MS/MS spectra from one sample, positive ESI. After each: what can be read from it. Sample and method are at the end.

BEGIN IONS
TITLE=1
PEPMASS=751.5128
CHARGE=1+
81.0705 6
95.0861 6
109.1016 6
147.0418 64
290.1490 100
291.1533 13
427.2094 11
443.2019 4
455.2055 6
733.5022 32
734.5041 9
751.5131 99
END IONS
Fragments with one fitting formula: 109.1016 C8H13+, 95.0861 C7H11+, 81.0705 C6H9+. No confident formula. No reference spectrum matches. RT = 514 s

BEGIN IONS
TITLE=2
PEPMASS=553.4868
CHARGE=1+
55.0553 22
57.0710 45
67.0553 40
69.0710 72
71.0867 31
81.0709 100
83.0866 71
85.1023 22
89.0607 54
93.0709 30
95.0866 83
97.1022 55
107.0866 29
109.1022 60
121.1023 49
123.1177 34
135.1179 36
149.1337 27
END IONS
[M+NH4]+ of C30H62O7; a weak lead is CCCCCCCCCCCCCCCCCCOCCOCCOCCOCCOCCOCCO or something close to it. Class: Organooxygen compounds. What was isolated is the M+1 isotope of that ion. RT = 521 s

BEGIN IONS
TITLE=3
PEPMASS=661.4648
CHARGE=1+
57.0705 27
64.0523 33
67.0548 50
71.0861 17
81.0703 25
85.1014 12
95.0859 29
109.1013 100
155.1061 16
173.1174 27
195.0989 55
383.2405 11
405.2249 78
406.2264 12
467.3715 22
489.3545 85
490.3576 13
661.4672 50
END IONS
Fragments with one fitting formula: 173.1174 C9H17O3+, 109.1013 C8H13+, 95.0859 C7H11+, 85.1014 C6H13+, 81.0703 C6H9+, 71.0861 C5H11+, 67.0548 C5H7+, 57.0705 C4H9+. No confident formula. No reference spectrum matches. RT = 525 s

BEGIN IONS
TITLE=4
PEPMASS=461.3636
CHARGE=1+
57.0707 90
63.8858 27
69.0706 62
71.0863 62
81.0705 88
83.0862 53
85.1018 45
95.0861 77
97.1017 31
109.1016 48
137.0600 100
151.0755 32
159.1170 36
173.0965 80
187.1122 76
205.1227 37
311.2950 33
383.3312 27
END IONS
Fragments with one fitting formula: 159.1170 C12H15+, 137.0600 C8H9O2+, 109.1016 C8H13+, 97.1017 C7H13+, 95.0861 C7H11+, 85.1018 C6H13+, 83.0862 C6H11+, 81.0705 C6H9+. No confident formula. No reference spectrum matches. RT = 516 s

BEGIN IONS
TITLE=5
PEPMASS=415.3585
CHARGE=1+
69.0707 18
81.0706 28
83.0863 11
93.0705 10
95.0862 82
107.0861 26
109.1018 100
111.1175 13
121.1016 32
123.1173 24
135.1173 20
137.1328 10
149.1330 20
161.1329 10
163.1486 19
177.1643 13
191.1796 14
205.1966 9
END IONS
Fragments with one fitting formula: 163.1486 C12H19+, 161.1329 C12H17+, 149.1330 C11H17+, 137.1328 C10H17+, 135.1173 C10H15+, 123.1173 C9H15+, 111.1175 C8H15+, 109.1018 C8H13+, 107.0861 C8H11+, 95.0862 C7H11+, 93.0705 C7H9+. No confident formula. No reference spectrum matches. RT = 522 s

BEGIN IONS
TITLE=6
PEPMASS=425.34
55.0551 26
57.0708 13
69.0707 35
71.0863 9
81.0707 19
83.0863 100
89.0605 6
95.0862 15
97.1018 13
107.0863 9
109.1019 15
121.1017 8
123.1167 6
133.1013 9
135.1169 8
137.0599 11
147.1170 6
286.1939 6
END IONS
Fragments with one fitting formula: 147.1170 C11H15+, 135.1169 C10H15+, 133.1013 C10H13+, 123.1167 C9H15+, 109.1019 C8H13+, 107.0863 C8H11+, 97.1018 C7H13+, 95.0862 C7H11+. No confident formula. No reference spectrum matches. RT = 515 s

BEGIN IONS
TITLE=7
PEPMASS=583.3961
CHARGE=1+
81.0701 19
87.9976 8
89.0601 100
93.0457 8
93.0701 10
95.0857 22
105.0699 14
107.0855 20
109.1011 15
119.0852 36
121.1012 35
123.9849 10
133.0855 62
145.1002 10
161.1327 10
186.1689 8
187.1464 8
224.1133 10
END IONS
Fragments with one fitting formula: 161.1327 C12H17+, 119.0852 C9H11+, 109.1011 C8H13+, 107.0855 C8H11+, 105.0699 C8H9+, 95.0857 C7H11+, 93.0701 C7H9+, 89.0601 C4H9O2+, 81.0701 C6H9+. Often a marker: 89.0601 (polyethylene glycol unit); isomers are possible. No confident formula. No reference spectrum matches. RT = 523 s

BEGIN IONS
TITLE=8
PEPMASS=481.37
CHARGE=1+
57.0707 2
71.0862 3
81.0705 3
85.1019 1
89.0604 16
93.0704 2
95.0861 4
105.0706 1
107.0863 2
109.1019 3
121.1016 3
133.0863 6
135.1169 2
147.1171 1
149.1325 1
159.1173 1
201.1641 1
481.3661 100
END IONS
Fragments with one fitting formula: 159.1173 C12H15+, 149.1325 C11H17+, 147.1171 C11H15+, 135.1169 C10H15+, 133.0863 C6H13O3+, 109.1019 C8H13+, 95.0861 C7H11+, 93.0704 C7H9+, 89.0604 C4H9O2+, 81.0705 C6H9+. Often a marker: 133.0863 (polyethylene glycol unit), 89.0604 (polyethylene glycol unit); isomers are possible. No confident formula. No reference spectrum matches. RT = 510 s

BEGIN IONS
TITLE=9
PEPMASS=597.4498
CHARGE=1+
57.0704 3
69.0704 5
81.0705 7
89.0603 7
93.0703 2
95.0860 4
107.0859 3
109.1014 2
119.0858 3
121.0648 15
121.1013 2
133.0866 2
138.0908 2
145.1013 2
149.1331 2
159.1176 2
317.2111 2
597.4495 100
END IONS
Fragments with one fitting formula: 149.1331 C11H17+, 145.1013 C11H13+, 133.0866 C6H13O3+, 121.0648 C8H9O+, 119.0858 C9H11+, 109.1014 C8H13+, 107.0859 C8H11+, 95.0860 C7H11+, 93.0703 C7H9+, 89.0603 C4H9O2+, 81.0705 C6H9+, 69.0704 C5H9+, 57.0704 C4H9+. Often a marker: 133.0866 (polyethylene glycol unit), 89.0603 (polyethylene glycol unit); isomers are possible. No confident formula. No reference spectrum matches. RT = 518 s

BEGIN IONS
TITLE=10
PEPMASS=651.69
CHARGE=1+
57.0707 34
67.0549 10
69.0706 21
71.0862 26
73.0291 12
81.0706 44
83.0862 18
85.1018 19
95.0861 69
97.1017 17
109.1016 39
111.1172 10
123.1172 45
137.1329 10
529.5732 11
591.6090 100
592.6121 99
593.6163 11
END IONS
Fragments with one fitting formula: 137.1329 C10H17+, 123.1172 C9H15+, 111.1172 C8H15+, 109.1016 C8H13+, 97.1017 C7H13+, 95.0861 C7H11+, 85.1018 C6H13+, 83.0862 C6H11+, 81.0706 C6H9+, 67.0549 C5H7+. No confident formula. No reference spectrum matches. RT = 513 s

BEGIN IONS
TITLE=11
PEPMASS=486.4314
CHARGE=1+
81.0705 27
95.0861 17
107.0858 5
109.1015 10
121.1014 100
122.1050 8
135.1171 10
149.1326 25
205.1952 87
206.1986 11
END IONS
Fragments with one fitting formula: 149.1326 C11H17+, 135.1171 C10H15+, 109.1015 C8H13+, 107.0858 C8H11+, 95.0861 C7H11+, 81.0705 C6H9+. No confident formula. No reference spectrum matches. RT = 516 s

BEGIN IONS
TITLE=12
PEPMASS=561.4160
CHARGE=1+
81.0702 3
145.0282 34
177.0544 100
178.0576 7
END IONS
No confident formula. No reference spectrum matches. RT = 523 s

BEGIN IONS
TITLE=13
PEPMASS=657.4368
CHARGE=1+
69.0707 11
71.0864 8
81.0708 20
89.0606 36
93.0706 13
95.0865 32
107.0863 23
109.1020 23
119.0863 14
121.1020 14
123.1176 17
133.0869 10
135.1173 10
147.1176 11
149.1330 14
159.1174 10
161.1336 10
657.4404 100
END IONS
Fragments with one fitting formula: 159.1174 C12H15+, 149.1330 C11H17+, 135.1173 C10H15+. No confident formula. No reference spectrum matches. RT = 512 s

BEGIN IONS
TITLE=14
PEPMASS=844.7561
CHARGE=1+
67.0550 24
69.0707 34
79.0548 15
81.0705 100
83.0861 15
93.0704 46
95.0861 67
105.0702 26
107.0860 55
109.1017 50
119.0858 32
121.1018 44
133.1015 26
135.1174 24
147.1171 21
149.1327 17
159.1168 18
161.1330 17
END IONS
Fragments with one fitting formula: 161.1330 C12H17+, 159.1168 C12H15+, 149.1327 C11H17+, 147.1171 C11H15+, 135.1174 C10H15+, 133.1015 C10H13+, 119.0858 C9H11+, 109.1017 C8H13+, 107.0860 C8H11+, 105.0702 C8H9+, 95.0861 C7H11+, 93.0704 C7H9+, 83.0861 C6H11+, 81.0705 C6H9+, 79.0548 C6H7+. No confident formula. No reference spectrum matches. RT = 513 s

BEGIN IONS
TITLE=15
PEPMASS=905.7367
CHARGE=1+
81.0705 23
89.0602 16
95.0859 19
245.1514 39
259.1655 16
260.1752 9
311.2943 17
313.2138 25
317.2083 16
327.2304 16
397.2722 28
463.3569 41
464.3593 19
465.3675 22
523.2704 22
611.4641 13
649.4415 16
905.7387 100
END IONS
Fragments with one fitting formula: 95.0859 C7H11+, 89.0602 C4H9O2+, 81.0705 C6H9+. Often a marker: 89.0602 (polyethylene glycol unit); isomers are possible. No confident formula. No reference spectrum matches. RT = 518 s

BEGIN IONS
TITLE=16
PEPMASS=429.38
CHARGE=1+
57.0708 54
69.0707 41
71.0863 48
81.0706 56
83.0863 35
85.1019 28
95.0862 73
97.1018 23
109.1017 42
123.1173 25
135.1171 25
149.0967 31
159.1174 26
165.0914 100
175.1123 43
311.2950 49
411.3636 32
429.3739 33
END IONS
Fragments with one fitting formula: 165.0914 C10H13O2+, 159.1174 C12H15+, 149.0967 C10H13O+, 135.1171 C10H15+, 123.1173 C9H15+, 109.1017 C8H13+, 97.1018 C7H13+, 95.0862 C7H11+. No confident formula. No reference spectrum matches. RT = 521 s

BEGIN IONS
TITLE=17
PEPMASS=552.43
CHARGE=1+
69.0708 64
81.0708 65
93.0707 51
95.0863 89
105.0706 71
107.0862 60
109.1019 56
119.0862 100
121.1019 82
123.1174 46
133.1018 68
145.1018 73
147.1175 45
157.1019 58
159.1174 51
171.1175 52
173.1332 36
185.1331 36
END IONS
Fragments with one fitting formula: 173.1332 C13H17+, 171.1175 C13H15+, 159.1174 C12H15+, 157.1019 C12H13+, 147.1175 C11H15+, 145.1018 C11H13+, 133.1018 C10H13+, 123.1174 C9H15+, 119.0862 C9H11+, 109.1019 C8H13+, 107.0862 C8H11+. No confident formula. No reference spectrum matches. RT = 510 s

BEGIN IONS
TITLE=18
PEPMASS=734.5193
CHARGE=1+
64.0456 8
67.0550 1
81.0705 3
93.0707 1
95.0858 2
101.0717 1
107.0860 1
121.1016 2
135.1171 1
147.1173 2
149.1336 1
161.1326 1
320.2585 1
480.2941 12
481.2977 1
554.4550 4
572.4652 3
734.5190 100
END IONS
Fragments with one fitting formula: 161.1326 C12H17+, 147.1173 C11H15+, 135.1171 C10H15+, 107.0860 C8H11+, 101.0717 C4H9N2O+, 95.0858 C7H11+, 81.0705 C6H9+. No confident formula. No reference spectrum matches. RT = 514 s

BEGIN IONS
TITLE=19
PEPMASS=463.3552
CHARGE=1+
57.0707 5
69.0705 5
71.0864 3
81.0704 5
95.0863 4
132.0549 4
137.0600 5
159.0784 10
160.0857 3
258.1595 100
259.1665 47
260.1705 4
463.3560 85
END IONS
Fragments with one fitting formula: 137.0600 C8H9O2+, 81.0704 C6H9+. No confident formula. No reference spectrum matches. RT = 516 s

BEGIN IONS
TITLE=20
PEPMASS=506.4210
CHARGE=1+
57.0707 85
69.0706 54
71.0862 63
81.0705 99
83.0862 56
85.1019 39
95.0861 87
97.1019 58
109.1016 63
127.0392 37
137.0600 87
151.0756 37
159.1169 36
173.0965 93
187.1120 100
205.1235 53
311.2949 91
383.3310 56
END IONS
Fragments with one fitting formula: 159.1169 C12H15+, 151.0756 C9H11O2+, 137.0600 C8H9O2+, 127.0392 C6H7O3+, 109.1016 C8H13+, 97.1019 C7H13+, 95.0861 C7H11+, 83.0862 C6H11+, 81.0705 C6H9+. No confident formula. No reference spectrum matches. RT = 516 s

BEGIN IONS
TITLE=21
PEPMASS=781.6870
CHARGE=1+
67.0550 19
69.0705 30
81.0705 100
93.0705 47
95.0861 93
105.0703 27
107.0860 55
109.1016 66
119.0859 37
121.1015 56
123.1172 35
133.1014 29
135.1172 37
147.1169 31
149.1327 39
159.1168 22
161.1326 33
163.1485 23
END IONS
Fragments with one fitting formula: 163.1485 C12H19+, 161.1326 C12H17+, 159.1168 C12H15+, 149.1327 C11H17+, 147.1169 C11H15+, 135.1172 C10H15+, 133.1014 C10H13+, 123.1172 C9H15+, 119.0859 C9H11+, 109.1016 C8H13+, 107.0860 C8H11+, 105.0703 C8H9+, 95.0861 C7H11+, 93.0705 C7H9+, 81.0705 C6H9+, 69.0705 C5H9+. No confident formula. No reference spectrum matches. RT = 517 s

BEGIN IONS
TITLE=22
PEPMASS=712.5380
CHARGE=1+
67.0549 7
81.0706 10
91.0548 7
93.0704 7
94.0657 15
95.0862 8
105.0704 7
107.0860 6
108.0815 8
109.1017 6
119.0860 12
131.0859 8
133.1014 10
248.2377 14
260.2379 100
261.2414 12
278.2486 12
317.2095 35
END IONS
Fragments with one fitting formula: 133.1014 C10H13+, 131.0859 C10H11+, 119.0860 C9H11+, 109.1017 C8H13+, 107.0860 C8H11+, 105.0704 C8H9+, 95.0862 C7H11+, 94.0657 C6H8N+, 93.0704 C7H9+, 91.0548 C7H7+. No confident formula. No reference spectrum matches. RT = 513 s

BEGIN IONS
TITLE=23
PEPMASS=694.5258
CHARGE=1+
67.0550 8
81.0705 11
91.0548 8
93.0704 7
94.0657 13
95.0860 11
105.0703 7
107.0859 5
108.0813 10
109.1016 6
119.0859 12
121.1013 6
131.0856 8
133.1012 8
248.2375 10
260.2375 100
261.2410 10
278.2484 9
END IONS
Fragments with one fitting formula: 133.1012 C10H13+, 131.0856 C10H11+, 119.0859 C9H11+, 109.1016 C8H13+, 108.0813 C7H10N+, 107.0859 C8H11+, 105.0703 C8H9+, 95.0860 C7H11+, 94.0657 C6H8N+, 93.0704 C7H9+, 91.0548 C7H7+, 81.0705 C6H9+. No confident formula. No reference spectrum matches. RT = 514 s

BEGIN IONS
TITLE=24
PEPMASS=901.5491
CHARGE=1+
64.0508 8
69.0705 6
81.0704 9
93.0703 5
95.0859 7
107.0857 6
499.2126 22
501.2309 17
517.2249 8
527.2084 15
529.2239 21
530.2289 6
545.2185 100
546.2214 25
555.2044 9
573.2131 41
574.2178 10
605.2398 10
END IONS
Fragments with one fitting formula: 107.0857 C8H11+, 95.0859 C7H11+, 93.0703 C7H9+, 81.0704 C6H9+, 69.0705 C5H9+. No confident formula. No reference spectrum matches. RT = 518 s

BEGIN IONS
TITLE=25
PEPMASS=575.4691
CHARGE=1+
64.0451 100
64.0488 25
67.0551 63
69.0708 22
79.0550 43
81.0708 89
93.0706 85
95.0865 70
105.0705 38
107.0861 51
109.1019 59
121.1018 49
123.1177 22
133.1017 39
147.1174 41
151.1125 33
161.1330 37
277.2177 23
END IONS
Fragments with one fitting formula: 161.1330 C12H17+, 151.1125 C10H15O+, 147.1174 C11H15+, 133.1017 C10H13+, 109.1019 C8H13+, 107.0861 C8H11+, 105.0705 C8H9+. No confident formula. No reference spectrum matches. RT = 520 s

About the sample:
Sample origin: Euphorbiaceae
Instrument: Q-Exactive Plus
Preparation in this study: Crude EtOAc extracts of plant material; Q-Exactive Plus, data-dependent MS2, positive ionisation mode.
Extract: ethyl acetate
Setting: New Caledonia
Method: Q-Exactive Plus, ddMS2, positive mode
Material: plant crude extract
Data set: New Caledonian Euphorbiaceae part1
